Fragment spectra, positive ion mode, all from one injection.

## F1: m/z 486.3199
(56.973,17)
(81.070,27) C6H9+
(95.049,29) C6H7O+
(95.086,37) C7H11+
(109.101,32) C8H13+
(133.101,31) C10H13+
(149.024,113) C8H5O3+
(162.112,185) C7H16NO3+
(175.149,25) C13H19+
(205.261,25)
(486.320,999) C27H45NNaO5+ precursor
[M+Na]+ of C27H45NO5; probably Ala-DCA, CC(NC(=O)CCC(C)C1CCC2C3CCC4CC(O)CCC4(C)C3CC(O)C12C)C(=O)O or a near isomer. Another ion of the same compound would help confirm this. (p = 0.82). Elutes at 286 s.

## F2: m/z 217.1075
(56.050,254)
(57.071,63) C4H9+ (loss of C6H8O5)
(68.998,47) C3HO2+ (loss of C7H16O3)
(95.086,34)
(97.076,47)
(101.024,82) C4H5O3+ (loss of C6H12O2)
(107.086,44) C8H11+ (loss of C2H6O5)
(117.070,31)
(119.034,190) C4H7O4+ (loss of C6H10O)
(121.101,38)
(125.096,39)
(129.018,999) C5H5O4+ (loss of C5H12O)
(130.065,45)
(141.066,45)
(143.034,262) C6H7O4+ (loss of C4H10O)
(157.102,32)
(185.082,51) C9H13O4+ (loss of CH4O)
(217.104,120)
C10H17O5+; most likely C10H16O5 as [M+H]+. No structure assigned. (p = 0.79). Elutes at 295 s.

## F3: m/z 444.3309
(57.070,491) C4H9+ (*C(C)(C)C)
(87.044,27)
(89.060,826)
(93.070,53) C7H9+
(119.086,27)
(121.065,684) C8H9O+
(133.086,535)
(147.081,107) C10H11O+
(165.091,436) C10H13O2+
(177.112,103)
(177.127,26)
(209.117,181) C12H17O3+
(233.190,155) C16H25O+ (*CCOc1ccc(C(C)(C)CC(C)(C)C)cc1)
(271.155,27)
(277.217,177)
(315.180,999) C16H27O6+ (*c1ccc(OCCOCCOCCOCCOCCO)cc1)
(316.184,62)
(427.307,265) C24H43O6+ (loss of NH3)
[M+NH4]+ of C24H42O6, probably CC(C)(C)CC(C)(C)c1ccc(OCCOCCOCCOCCOCCO)cc1. (p = 0.77). Elutes at 314 s.
Structure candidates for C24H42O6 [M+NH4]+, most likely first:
- CC(C)(C)CC(C)(C)c1ccc(OCCOCCOCCOCCOCCO)cc1 0.77
- other 0.23

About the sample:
Species: Homo sapiens
Instrument: Q Exactive
Preparation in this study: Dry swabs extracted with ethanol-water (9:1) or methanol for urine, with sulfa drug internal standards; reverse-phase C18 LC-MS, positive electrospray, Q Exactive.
Run details: method: C18 positive ESI, Q Exactive; extract: methanol; material: urine; clinical group: healthy
Title: Amerindians UrbanizationGradient
Keywords: feces, urine, skin, urban
MassIVE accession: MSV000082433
